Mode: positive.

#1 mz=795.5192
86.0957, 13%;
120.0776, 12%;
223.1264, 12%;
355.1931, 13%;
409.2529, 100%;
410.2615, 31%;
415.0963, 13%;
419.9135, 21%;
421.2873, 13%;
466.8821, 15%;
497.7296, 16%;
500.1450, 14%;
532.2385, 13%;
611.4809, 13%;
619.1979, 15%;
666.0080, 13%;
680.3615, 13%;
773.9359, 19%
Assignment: Low-mass fragments fit 86.0957 C5H12N+. No confident formula. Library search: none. Retention 5.9 min.

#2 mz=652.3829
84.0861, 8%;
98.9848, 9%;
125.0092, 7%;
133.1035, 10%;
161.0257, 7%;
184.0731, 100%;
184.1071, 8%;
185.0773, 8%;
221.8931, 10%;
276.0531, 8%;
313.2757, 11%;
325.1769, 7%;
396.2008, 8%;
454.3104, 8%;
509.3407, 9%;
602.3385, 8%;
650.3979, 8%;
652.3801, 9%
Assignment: Best ion formula, uncertain: C31H59NO11P+. Retention 7.0 min.
Peak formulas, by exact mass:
98.9848 H4O4P+
313.2757 C22H35N+•
325.1769 C14H30O6P+
454.3104 C25H45NO4P+
509.3407 C29H50O5P+
652.3801 precursor

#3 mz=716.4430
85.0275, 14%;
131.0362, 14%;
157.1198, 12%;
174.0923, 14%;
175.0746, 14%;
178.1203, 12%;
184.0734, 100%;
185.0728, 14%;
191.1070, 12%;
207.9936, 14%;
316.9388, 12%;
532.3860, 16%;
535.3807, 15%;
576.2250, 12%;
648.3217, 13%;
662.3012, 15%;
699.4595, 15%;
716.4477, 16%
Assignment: Low-mass fragments fit 85.0275 C4H5O2+. No confident formula. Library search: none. Retention 7.6 min.

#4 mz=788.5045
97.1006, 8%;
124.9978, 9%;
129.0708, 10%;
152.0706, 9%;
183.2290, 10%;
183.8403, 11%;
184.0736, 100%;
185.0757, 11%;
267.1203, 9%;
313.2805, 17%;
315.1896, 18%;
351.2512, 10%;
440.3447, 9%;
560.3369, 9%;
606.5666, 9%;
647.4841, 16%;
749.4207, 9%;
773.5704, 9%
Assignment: Mass differences fit C2H8NO4P to 647.4841. Low-mass fragments fit 129.0708 C10H9+, 97.1006 C7H13+. No confident formula. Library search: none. Retention 8.1 min.

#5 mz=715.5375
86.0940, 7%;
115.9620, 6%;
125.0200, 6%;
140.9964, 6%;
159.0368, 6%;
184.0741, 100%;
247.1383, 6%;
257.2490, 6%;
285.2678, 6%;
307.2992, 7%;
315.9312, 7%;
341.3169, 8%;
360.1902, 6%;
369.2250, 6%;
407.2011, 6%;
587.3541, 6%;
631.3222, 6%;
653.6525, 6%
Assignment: Best ion formula, uncertain: C39H76N2O7P+. Confidence 0.81. Retention 8.2 min.
Peak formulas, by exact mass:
257.2490 C16H33O2+
307.2992 C21H39O+
341.3169 C20H41N2O2+

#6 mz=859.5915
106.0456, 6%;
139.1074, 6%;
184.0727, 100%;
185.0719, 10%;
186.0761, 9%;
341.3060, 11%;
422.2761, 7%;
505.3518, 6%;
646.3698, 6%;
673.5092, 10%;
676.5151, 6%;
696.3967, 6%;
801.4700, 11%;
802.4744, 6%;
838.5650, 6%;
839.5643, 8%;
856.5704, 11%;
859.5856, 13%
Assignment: Best ion formula, uncertain: C46H85NO11P+. What was isolated is the M+1 isotope of that ion. Confidence 0.66. Retention 8.8 min.

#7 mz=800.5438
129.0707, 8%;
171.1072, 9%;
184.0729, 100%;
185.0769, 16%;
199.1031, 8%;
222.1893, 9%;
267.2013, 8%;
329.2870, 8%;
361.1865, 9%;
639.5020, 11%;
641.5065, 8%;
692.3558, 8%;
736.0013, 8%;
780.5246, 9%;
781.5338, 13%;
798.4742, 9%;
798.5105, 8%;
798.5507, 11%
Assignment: Best ion formula, uncertain: C43H79NO10P+. Class: Glycerophospholipids. Confidence 0.86. Retention 9.1 min.
Peak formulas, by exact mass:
129.0707 C10H9+
641.5065 C41H70O3P+

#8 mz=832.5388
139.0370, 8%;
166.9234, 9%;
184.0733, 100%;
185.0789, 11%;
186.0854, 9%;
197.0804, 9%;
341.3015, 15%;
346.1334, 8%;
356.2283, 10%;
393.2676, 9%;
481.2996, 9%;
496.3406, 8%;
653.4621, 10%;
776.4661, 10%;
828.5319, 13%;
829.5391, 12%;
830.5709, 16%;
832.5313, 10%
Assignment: No confident formula. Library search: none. Retention 9.3 min.

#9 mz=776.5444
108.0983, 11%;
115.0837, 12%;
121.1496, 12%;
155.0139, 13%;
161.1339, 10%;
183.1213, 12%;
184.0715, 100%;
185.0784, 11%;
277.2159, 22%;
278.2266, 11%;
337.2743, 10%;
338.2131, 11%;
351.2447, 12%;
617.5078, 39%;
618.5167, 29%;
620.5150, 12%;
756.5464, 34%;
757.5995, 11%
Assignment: Best ion formula, uncertain: C41H79NO10P+. Retention 9.7 min.

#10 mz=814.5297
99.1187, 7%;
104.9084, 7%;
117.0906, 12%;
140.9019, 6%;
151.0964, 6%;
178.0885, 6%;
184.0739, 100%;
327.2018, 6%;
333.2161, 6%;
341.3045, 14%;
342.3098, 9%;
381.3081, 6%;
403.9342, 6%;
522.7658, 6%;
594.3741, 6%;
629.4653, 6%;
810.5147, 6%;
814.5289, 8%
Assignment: Best ion formula, uncertain: C45H78NNaO8P+. Another ion of the same compound would help confirm this. Confidence 0.58. Retention 9.9 min.
Peak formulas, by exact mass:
117.0906 C6H13O2+
151.0964 C6H15O4+
333.2161 C15H35NaO4P+
341.3045 C21H41O3+
629.4653 C37H67NaO4P+
814.5289 precursor

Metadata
Source: Mus musculus
Mass spectrometer: maXis
Study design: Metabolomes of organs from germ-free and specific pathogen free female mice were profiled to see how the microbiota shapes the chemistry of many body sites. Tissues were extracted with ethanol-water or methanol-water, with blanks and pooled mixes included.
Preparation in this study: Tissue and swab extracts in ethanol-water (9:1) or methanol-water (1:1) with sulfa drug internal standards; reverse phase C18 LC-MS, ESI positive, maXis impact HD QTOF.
Extract: ethanol-water (9:1)
Sex: female
Genotype: specific pathogen free
Health: healthy
Method: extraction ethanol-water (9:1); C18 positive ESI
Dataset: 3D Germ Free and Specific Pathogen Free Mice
Keywords: mouse
